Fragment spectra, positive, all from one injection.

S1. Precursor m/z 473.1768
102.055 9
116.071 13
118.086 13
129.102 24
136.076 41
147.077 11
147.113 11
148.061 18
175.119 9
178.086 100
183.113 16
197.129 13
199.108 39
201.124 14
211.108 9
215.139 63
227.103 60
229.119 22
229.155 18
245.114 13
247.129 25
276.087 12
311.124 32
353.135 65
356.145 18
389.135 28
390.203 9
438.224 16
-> Neutral losses: C6H10O5 to 311.124. C20H29N2O11+; most likely C20H28N2O11 as [M+H]+. No structure assigned. This scan alone may not settle the call. (p = 0.79). Retention time: 0.7 min.

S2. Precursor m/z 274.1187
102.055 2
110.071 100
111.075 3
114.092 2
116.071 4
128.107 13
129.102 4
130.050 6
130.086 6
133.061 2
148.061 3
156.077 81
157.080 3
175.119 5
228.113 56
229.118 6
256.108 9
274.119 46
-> Neutral losses: CH2O2 to 228.113. Tentatively O=C(Cc1ccccc1)NC(Cc1cnc[nH]1)C(=O)O (C14H15N3O3, [M+H]+). Likely class: Carboxylic acids and derivatives. (p = 0.61). Retention time: 0.7 min.
Candidates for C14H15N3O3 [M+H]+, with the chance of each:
  O=C(Cc1ccccc1)NC(Cc1cnc[nH]1)C(=O)O (0.61)
  none of these (0.39)

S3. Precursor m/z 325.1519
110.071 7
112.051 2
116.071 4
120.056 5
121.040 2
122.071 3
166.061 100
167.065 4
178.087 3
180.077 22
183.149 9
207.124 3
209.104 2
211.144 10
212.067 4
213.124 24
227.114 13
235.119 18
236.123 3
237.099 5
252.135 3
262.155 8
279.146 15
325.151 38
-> Neutral losses: CH2O2 to 279.146. Formula candidates: C14H21N4O5+ 0.59. Top candidate: [M+H]+ of C14H20N4O5. If C14H21N4O5+: fragments: 213.124 C10H17N2O3+, 180.077 C8H10N3O2+, 166.061 C7H8N3O2+. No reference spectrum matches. Retention time: 0.8 min.

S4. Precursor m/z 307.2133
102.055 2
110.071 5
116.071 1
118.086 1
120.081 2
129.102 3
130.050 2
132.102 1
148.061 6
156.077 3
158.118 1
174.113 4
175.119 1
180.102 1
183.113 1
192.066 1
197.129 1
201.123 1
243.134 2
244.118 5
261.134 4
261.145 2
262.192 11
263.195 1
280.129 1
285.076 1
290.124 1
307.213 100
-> Neutral losses: CH3NO to 262.192. Fragments with one fitting formula: 156.077 C6H10N3O2+, 110.071 C5H8N3+, 102.055 C4H8NO2+. Commonly read as 110.071 (histidine immonium), though other structures fit. No formula scored well. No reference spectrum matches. Retention time: 1.0 min.

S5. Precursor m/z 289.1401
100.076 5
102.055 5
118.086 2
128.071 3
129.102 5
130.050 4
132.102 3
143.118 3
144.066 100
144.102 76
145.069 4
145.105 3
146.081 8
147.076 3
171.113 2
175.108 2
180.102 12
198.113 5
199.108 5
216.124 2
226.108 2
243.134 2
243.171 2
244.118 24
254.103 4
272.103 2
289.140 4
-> Neutral losses: CH3NO to 244.118. C12H21N2O6+; most likely C12H20N2O6 as [M+H]+. No structure assigned. (p = 0.81). Retention time: 1.1 min.

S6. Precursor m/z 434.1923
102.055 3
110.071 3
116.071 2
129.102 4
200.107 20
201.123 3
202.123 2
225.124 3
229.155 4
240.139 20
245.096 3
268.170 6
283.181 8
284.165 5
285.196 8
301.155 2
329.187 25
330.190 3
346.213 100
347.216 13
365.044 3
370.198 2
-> Fragment formulas: 346.213 C19H28N3O3+, 329.187 C19H25N2O3+, 285.196 C18H25N2O+, 283.181 C18H23N2O+, 240.139 C16H18NO+, 200.107 C13H14NO+. Tentative composition C21H28N3O7+. (p = 0.56). Retention time: 1.3 min.

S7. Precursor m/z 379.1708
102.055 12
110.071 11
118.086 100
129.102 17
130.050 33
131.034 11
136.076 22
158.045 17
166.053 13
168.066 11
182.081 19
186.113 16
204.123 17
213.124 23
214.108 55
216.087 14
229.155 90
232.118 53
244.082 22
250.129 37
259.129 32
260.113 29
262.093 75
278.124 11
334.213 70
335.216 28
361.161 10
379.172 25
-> Neutral losses: H2O to 361.161, C5H7NO3 to 250.129. Tentative composition C15H27N2O9+. (p = 0.72). Retention time: 1.4 min.

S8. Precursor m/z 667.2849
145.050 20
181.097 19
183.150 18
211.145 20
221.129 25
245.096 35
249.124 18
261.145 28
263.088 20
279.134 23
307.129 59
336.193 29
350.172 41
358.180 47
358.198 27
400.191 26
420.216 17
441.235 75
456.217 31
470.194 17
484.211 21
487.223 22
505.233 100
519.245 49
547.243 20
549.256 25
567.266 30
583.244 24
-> Neutral losses: C6H10O5 to 505.233, C6H12O6 to 487.223. Fragments with one fitting formula: 145.050 C6H9O4+. No formula scored well. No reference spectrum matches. Retention time: 1.5 min.

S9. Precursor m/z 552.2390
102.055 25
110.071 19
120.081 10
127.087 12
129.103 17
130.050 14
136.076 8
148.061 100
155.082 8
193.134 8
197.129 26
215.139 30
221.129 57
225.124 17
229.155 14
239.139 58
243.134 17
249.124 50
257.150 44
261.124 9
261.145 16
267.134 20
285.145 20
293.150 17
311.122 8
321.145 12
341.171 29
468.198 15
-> C22H38N3O13+; most likely C22H37N3O13 as [M+H]+. No structure assigned. (p = 0.81). Retention time: 1.5 min.

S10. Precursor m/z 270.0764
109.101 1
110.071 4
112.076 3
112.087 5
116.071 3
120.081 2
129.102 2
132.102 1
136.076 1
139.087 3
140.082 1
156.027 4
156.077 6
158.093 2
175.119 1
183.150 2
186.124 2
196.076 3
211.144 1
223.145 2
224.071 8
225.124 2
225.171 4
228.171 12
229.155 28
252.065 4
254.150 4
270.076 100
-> Neutral losses: H2O to 252.065, CH2O2 to 224.071, C2H2O3 to 196.076. Tentative composition C15H12NO4+. This ion alone may not settle the call. Retention time: 1.7 min.

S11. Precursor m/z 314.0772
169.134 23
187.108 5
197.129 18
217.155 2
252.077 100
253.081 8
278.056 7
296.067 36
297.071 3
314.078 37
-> Neutral losses: H2O to 296.067. Formula candidates: C15H12N3O5+ 0.81. Top candidate: [M+H]+ of C15H11N3O5. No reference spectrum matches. Retention time: 1.7 min.

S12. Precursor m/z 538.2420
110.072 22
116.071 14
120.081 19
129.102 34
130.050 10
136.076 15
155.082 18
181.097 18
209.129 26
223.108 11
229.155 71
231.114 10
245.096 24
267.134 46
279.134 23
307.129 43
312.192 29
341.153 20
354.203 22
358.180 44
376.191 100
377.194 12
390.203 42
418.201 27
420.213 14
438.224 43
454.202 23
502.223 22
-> Neutral losses: 2 H2O to 502.223, C6H10O5 to 376.191, C6H12O6 to 358.180. Fragments with one fitting formula: 155.082 C7H11N2O2+, 136.076 C8H10NO+, 110.072 C5H8N3+. Commonly read as 110.072 (histidine immonium), though other structures fit. No formula scored well. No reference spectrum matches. Retention time: 1.9 min.

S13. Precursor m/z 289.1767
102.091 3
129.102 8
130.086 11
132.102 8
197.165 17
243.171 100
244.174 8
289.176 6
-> Neutral losses: CH2O2 to 243.171. Main product ions: 243.171 C12H23N2O3+, 197.165 C11H21N2O+, 132.102 C6H14NO2+, 130.086 C6H12NO2+. Tentative composition C13H25N2O5+. (p = 0.55). Retention time: 2.0 min.

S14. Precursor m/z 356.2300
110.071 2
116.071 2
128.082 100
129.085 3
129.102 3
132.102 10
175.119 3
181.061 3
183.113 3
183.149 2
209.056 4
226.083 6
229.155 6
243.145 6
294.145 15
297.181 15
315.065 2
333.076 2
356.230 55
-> Fragments with one fitting formula: 132.102 C6H14NO2+, 128.082 C5H10N3O+. No formula scored well. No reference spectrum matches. Retention time: 2.0 min.

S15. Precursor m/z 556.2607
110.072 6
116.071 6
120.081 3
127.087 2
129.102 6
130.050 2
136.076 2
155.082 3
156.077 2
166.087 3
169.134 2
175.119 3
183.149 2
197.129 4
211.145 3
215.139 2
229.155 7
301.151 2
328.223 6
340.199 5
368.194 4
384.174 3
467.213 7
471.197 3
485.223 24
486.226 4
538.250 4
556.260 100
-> Neutral losses: H2O to 538.250. Fragments with one fitting formula: 155.082 C7H11N2O2+, 116.071 C5H10NO2+, 110.072 C5H8N3+. Commonly read as 110.072 (histidine immonium), though other structures fit. No formula scored well. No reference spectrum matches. Retention time: 2.0 min.

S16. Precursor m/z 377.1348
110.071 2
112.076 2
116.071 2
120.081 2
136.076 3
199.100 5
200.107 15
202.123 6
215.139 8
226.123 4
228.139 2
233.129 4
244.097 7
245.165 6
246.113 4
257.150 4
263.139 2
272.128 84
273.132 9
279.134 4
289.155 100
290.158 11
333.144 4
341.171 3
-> Formula candidates: C18H21N2O7+ 0.64. Top candidate: [M+H]+ of C18H20N2O7. If C18H21N2O7+: assigned ions: 289.155 C16H21N2O3+, 272.128 C16H18NO3+, 245.165 C15H21N2O+, 244.097 C14H14NO3+, 202.123 C13H16NO+, 200.107 C13H14NO+. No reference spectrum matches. Retention time: 2.1 min.

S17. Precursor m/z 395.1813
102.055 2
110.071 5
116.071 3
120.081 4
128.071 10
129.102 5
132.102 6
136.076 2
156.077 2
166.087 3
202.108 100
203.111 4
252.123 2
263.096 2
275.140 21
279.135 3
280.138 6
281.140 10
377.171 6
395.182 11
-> Tentative composition C19H27N2O7+. (p = 0.59). Retention time: 2.1 min.

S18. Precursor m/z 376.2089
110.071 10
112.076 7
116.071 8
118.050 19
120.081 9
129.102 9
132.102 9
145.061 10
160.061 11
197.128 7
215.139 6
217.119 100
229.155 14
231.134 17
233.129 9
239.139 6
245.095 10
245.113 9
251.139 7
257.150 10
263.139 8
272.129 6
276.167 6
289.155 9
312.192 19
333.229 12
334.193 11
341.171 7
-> Neutral losses: CH2O2 + H2O to 312.192. Fragments with one fitting formula: 160.061 C6H10NO4+, 145.061 C5H9N2O3+, 118.050 C4H8NO3+. No formula scored well. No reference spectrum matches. Retention time: 2.2 min.

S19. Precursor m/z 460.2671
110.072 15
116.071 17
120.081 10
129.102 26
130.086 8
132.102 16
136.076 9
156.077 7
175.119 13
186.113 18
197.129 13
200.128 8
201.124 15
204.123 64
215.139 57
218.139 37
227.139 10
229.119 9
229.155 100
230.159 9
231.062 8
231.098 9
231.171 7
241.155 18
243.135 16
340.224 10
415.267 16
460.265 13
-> Fragments with one fitting formula: 132.102 C6H14NO2+, 116.071 C5H10NO2+, 110.072 C5H8N3+. Commonly read as 110.072 (histidine immonium), though other structures fit. Formula candidates: C21H38N3O8+ 0.11. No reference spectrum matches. Retention time: 2.2 min.

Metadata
Source: Rhodococcus sp. OK519
MS platform: Q Exactive
Study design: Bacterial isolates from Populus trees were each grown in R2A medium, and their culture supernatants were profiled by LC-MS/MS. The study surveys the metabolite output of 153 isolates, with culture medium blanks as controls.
Preparation in this study: Culture supernatant dried, extracted with methanol:water 1:1; reverse phase C18 LC-MS/MS on Q Exactive, positive electrospray ionization.
Strain: Rhodococcus sp. OK519
Medium: R2A
Material: culture supernatant
Method: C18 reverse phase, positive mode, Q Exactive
Extract: methanol-water (1:1)
Title: Populus trees 153 microbial isolates
Repository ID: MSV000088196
